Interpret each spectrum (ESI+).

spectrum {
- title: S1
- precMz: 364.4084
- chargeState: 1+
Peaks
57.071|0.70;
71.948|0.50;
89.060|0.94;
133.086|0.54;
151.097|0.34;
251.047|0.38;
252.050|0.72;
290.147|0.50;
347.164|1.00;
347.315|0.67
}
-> Low-mass fragments fit 89.060 C4H9O2+, 57.071 C4H9+. Formula: undetermined. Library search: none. Collision energy 25.

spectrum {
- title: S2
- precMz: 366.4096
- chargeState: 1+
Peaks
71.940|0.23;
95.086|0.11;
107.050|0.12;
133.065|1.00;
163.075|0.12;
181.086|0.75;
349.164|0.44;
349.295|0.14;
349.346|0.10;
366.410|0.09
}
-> Low-mass fragments fit 107.050 C7H7O+, 95.086 C7H11+. Formula: undetermined. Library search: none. Collision energy 25.

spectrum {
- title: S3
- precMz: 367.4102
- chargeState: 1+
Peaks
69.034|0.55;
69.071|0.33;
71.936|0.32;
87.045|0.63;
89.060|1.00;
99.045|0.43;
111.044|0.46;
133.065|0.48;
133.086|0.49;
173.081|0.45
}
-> Low-mass fragments fit 111.044 C6H7O2+, 99.045 C5H7O2+, 89.060 C4H9O2+, 87.045 C4H7O2+, 69.071 C5H9+, 69.034 C4H5O+. Formula: undetermined. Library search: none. Collision energy 25.

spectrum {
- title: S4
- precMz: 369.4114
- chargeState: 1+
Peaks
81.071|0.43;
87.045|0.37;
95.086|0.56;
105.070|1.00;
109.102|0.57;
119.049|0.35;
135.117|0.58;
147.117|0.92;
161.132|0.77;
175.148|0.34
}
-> Low-mass fragments fit 109.102 C8H13+, 105.070 C8H9+, 95.086 C7H11+, 87.045 C4H7O2+, 81.071 C6H9+. Formula: undetermined. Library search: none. Collision energy 25.

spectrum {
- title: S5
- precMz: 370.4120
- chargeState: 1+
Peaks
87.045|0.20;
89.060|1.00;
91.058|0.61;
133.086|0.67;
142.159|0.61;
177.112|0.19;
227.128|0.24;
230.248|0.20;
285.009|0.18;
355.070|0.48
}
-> Low-mass fragments fit 89.060 C4H9O2+, 87.045 C4H7O2+. Formula: undetermined. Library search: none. Collision energy 25.

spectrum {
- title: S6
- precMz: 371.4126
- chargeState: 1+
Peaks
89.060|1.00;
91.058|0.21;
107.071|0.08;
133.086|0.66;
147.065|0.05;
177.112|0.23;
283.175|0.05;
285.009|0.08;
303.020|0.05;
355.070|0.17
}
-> Low-mass fragments fit 107.071 C4H11O3+, 89.060 C4H9O2+. Formula: undetermined. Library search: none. Collision energy 25.

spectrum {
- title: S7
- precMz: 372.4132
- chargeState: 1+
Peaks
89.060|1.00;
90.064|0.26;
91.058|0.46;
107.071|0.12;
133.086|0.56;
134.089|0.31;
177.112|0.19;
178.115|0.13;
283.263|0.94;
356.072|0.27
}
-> Low-mass fragments fit 107.071 C4H11O3+, 89.060 C4H9O2+. Formula: undetermined. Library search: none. Collision energy 25.

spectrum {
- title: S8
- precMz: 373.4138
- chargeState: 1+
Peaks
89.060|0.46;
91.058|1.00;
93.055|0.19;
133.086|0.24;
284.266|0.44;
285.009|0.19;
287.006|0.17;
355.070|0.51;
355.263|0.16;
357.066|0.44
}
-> Low-mass fragments fit 89.060 C4H9O2+. Formula: undetermined. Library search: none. Collision energy 25.

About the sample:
Organism or sample type: Mus musculus
Acquired on: Thermo Q Exactive Plus Orbitrap
Study design: Mice were orally gavaged weekly for 12 weeks with 50 nm nanoplastic or 500 nm microplastic polystyrene particles, or PBS as control. Liver lipidomics was used to assess changes in hepatic lipid metabolism after particle ingestion.
Material: liver
Treatment: 500 nm polystyrene microplastic
Dose: 100 mg/kg body weight weekly
Time: 12 weeks
Sample metadata: chromatography: None (Direct infusion)
Data set: Investigation of Hepatic Lipid Alterations Following and Nanoplastic-Ingestion
Accession: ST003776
